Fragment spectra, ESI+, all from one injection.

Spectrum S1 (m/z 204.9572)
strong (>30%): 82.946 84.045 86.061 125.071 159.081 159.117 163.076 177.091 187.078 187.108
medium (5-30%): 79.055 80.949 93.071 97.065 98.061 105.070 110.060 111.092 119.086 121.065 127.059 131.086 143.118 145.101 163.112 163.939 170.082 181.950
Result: Likely inorganic or metal-containing ion. A better scan would help confirm this. Eluted at 40 s.

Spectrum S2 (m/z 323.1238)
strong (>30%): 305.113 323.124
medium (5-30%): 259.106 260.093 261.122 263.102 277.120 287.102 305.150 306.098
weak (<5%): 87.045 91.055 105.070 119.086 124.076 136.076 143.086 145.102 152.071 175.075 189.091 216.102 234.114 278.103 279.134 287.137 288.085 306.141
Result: Ion formula C15H19N2O6+; adduct and structure open. Eluted at 78 s.

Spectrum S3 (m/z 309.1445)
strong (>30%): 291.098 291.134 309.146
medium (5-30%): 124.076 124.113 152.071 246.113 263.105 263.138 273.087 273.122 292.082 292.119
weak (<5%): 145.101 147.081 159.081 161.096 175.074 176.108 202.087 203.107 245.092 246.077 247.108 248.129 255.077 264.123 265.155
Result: Best ion formula, uncertain: C15H21N2O5+. This spectrum alone may not be enough to confirm it. Eluted at 102 s.
Peak assignments: 124.076 = C7H10NO+ | 124.113 = C8H14N+ | 145.101 = C11H13+ | 147.081 = C10H11O+ | 152.071 = C8H10NO2+ | 159.081 = C11H11O+ | 161.096 = C11H13O+ | 176.108 = C11H14NO+ | 202.087 = C12H12NO2+ | 203.107 = C13H15O2+ | 245.092 = C13H13N2O3+ (loss of C2H8O2) | 246.077 = C13H12NO4+ (loss of C2H9NO) | 246.113 = C14H16NO3+ (loss of CH5NO2) | 247.108 = C13H15N2O3+ (loss of C2H6O2) | 248.129 = C14H18NO3+ (loss of CH3NO2) | 264.123 = C14H18NO4+ (loss of CH3NO) | 265.155 = C14H21N2O3+ (loss of CO2) | 291.134 = C15H19N2O4+ (loss of H2O) | 292.119 = C15H18NO5+ (loss of NH3) | 309.146 = C15H21N2O5+ (precursor)

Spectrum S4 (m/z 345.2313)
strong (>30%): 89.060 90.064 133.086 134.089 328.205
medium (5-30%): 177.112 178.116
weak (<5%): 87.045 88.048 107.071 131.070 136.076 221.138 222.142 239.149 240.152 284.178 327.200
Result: Likely heptaethylene glycol, OCCOCCOCCOCCOCCOCCOCCO (C14H30O8, [M+NH4]+). Class: Organooxygen compounds. The selected precursor is its M+1 isotope peak. Eluted at 167 s.

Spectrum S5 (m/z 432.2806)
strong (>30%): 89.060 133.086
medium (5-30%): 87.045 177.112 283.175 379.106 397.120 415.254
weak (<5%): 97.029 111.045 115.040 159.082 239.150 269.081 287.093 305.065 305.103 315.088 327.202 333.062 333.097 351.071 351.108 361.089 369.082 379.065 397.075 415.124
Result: Likely Nonaethylene glycol, OCCOCCOCCOCCOCCOCCOCCOCCOCCO (C18H38O10, [M+NH4]+). Class: Organooxygen compounds. Eluted at 62 s.
Peak assignments: 87.045 = C4H7O2+ | 89.060 = C4H9O2+ (piece *CCOCCO) | 177.112 = C8H17O4+ (piece *CCOCCOCCOCCO)
Candidates for C18H38O10 [M+NH4]+, with the chance of each: Nonaethylene glycol, OCCOCCOCCOCCOCCOCCOCCOCCOCCO, p=85% | not listed, p=15%

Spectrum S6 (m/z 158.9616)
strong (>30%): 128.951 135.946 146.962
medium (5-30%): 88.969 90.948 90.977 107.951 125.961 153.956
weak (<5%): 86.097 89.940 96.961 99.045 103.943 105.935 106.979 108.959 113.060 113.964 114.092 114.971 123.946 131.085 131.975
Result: Likely inorganic or metal-containing ion. Eluted at 31 s.

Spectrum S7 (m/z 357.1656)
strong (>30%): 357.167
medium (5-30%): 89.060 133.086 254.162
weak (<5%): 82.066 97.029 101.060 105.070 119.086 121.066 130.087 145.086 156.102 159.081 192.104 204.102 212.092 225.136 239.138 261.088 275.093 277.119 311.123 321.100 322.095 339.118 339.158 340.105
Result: By mass alone: 156.102 C8H14NO2+, 145.086 C7H13O3+, 130.087 C6H12NO2+, 121.066 C8H9O+, 119.086 C9H11+, 105.070 C8H9+, 101.060 C5H9O2+, 97.029 C5H5O2+, 89.060 C4H9O2+, 82.066 C5H8N+. Possible markers: 89.060 (polyethylene glycol unit). Eluted at 60 s.

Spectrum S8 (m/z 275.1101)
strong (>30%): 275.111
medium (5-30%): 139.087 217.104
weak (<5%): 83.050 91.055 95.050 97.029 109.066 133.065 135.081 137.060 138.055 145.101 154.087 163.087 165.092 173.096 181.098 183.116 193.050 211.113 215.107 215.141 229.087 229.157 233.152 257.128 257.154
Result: By mass alone: 165.092 C10H13O2+, 145.101 C11H13+, 139.087 C7H11N2O+, 138.055 C7H8NO2+, 135.081 C9H11O+, 133.065 C9H9O+, 97.029 C5H5O2+, 95.050 C6H7O+, 91.055 C7H7+, 83.050 C5H7O+. Eluted at 94 s.

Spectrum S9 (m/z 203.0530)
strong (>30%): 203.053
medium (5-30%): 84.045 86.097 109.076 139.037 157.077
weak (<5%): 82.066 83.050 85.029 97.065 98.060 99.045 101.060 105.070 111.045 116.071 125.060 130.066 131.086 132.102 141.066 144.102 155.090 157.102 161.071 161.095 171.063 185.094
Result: Losses from the precursor: CH2O2 + H2O to 139.037. By mass alone: 157.077 C10H9N2+, 131.086 C10H11+, 130.066 C9H8N+, 105.070 C8H9+, 101.060 C5H9O2+, 98.060 C5H8NO+, 84.045 C4H6NO+, 82.066 C5H8N+. Possible markers: 130.066 (indole methylene), 84.045 (glutamate or glutamine fragment). Eluted at 42 s.

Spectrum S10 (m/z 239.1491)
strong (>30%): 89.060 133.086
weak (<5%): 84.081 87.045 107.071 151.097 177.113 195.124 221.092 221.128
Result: Likely pentaethylene glycol, OCCOCCOCCOCCOCCO (C10H22O6, [M+H]+). Class: Organooxygen compounds. Eluted at 43 s.
Peak assignments: 89.060 = C4H9O2+ (piece *CCOCCO)
Candidates for C10H22O6 [M+H]+, with the chance of each: pentaethylene glycol, OCCOCCOCCOCCOCCO, p=90% | not listed, p=10%

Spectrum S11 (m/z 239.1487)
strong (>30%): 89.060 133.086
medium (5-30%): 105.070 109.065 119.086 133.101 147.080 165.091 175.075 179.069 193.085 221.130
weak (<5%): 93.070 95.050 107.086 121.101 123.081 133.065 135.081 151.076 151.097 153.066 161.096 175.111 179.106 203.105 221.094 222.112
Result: [M+H]+ of C10H22O6; a weak lead is pentaethylene glycol, OCCOCCOCCOCCOCCO or something close to it. Class: Organooxygen compounds. Eluted at 183 s.
Peak assignments: 89.060 = C4H9O2+ | 95.050 = C6H7O+ | 105.070 = C8H9+ | 107.086 = C8H11+ | 109.065 = C7H9O+ | 119.086 = C9H11+ | 123.081 = C8H11O+ | 135.081 = C9H11O+ | 151.076 = C9H11O2+ (loss of CH12O4)
Candidates for C10H22O6 [M+H]+, with the chance of each: pentaethylene glycol, OCCOCCOCCOCCOCCO, p=43% | not listed, p=57%

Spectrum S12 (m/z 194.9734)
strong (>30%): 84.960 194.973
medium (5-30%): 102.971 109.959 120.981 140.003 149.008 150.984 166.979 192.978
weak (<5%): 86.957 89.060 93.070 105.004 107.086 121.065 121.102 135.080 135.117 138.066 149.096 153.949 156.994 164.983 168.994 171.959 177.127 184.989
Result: Reads as calcium adduct ion (CaC4H8O4Cl+). Eluted at 37 s.

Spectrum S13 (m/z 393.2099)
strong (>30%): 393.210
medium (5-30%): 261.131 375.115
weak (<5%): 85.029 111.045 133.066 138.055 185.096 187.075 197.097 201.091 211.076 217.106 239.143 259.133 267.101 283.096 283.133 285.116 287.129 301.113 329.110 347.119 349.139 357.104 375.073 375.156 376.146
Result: By mass alone: 138.055 C7H8NO2+, 111.045 C6H7O2+. Eluted at 112 s.

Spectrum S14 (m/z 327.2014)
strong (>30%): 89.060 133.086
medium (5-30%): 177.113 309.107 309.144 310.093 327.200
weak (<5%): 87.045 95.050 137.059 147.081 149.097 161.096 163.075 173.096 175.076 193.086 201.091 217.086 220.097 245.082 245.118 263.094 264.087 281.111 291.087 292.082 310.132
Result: [M+H]+ of C14H30O8; a weak lead is heptaethylene glycol, OCCOCCOCCOCCOCCOCCOCCO or something close to it. Eluted at 99 s.
Peak assignments: 89.060 = C4H9O2+ | 177.113 = C8H17O4+ | 327.200 = C14H31O8+ (precursor)
Candidates for C14H30O8 [M+H]+, with the chance of each: heptaethylene glycol, OCCOCCOCCOCCOCCOCCOCCO, p=14% | not listed, p=86%

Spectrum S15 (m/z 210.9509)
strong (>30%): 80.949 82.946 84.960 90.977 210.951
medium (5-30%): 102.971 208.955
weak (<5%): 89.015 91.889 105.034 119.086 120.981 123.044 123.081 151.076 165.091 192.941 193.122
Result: Likely inorganic or metal-containing ion. Eluted at 39 s.

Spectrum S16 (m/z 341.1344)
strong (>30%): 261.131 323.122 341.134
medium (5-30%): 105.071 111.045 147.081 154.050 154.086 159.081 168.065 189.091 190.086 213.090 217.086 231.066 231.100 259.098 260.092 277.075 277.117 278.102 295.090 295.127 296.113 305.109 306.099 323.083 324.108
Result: Ion formula C15H21N2O7+; adduct and structure open. A better scan would help confirm this. Eluted at 98 s.
Peak assignments: 105.071 = C8H9+ | 111.045 = C6H7O2+ | 147.081 = C10H11O+ | 154.050 = C7H8NO3+ | 154.086 = C8H12NO2+ | 159.081 = C11H11O+ | 189.091 = C12H13O2+ | 190.086 = C11H12NO2+ | 217.086 = C13H13O3+ | 231.066 = C13H11O4+ | 260.092 = C14H14NO4+ (loss of CH7NO3) | 278.102 = C14H16NO5+ (loss of CH5NO2) | 296.113 = C14H18NO6+ (loss of CH3NO) | 306.099 = C15H16NO6+ (loss of H2O + NH3) | 324.108 = C15H18NO7+ (loss of NH3) | 341.134 = C15H21N2O7+ (precursor)

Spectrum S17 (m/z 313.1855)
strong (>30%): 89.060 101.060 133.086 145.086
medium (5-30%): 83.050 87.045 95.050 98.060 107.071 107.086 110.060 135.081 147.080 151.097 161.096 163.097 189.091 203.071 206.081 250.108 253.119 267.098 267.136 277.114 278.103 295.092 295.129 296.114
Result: Tentative formulas, best first: C13H29O8+ (score 0.72, explains 56%). If right, neutral C13H28O8, [M+H]+. Assuming C13H29O8+: assigned ions: 163.097 C7H15O4+, 161.096 C11H13O+, 151.097 C6H15O4+, 147.080 C10H11O+, 145.086 C7H13O3+, 135.081 C9H11O+, 107.086 C8H11+, 107.071 C4H11O3+, 101.060 C5H9O2+, 95.050 C6H7O+, 89.060 C4H9O2+, 87.045 C4H7O2+, 83.050 C5H7O+. Eluted at 69 s.

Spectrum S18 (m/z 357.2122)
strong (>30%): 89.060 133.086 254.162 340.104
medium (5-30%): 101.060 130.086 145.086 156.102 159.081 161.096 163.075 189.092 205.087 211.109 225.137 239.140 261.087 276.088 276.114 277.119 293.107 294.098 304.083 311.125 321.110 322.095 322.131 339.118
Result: Best ion formula, uncertain: C15H33O9+. Another ion of the same compound would help confirm this. Eluted at 59 s.

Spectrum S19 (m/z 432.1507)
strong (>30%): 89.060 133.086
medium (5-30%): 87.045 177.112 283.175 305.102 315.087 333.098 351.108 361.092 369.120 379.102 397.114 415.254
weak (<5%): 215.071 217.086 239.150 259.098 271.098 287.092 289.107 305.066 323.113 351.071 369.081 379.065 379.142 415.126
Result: Best ion formula, uncertain: C18H26NO11+. Eluted at 118 s.
Peak assignments: 87.045 = C4H7O2+ | 89.060 = C4H9O2+ | 177.112 = C8H17O4+ | 287.092 = C16H15O5+ | 305.102 = C16H17O6+ | 315.087 = C17H15O6+ | 333.098 = C17H17O7+ (loss of CH9NO4) | 351.108 = C17H19O8+ (loss of CH7NO3) | 361.092 = C18H17O8+ (loss of H9NO3) | 369.120 = C17H21O9+ (loss of CH5NO2) | 379.102 = C18H19O9+ (loss of 2 H2O + NH3) | 397.114 = C18H21O10+ (loss of H2O + NH3)

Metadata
Source given for the study: environmental samples
Mass spectrometer: Q Exactive
Preparation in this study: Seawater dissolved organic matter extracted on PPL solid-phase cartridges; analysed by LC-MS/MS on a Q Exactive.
Sample: extract: PPL solid phase extraction; setting: coastal survey (MBHUI); material: seawater dissolved organic matter (PPL extract)
Dataset: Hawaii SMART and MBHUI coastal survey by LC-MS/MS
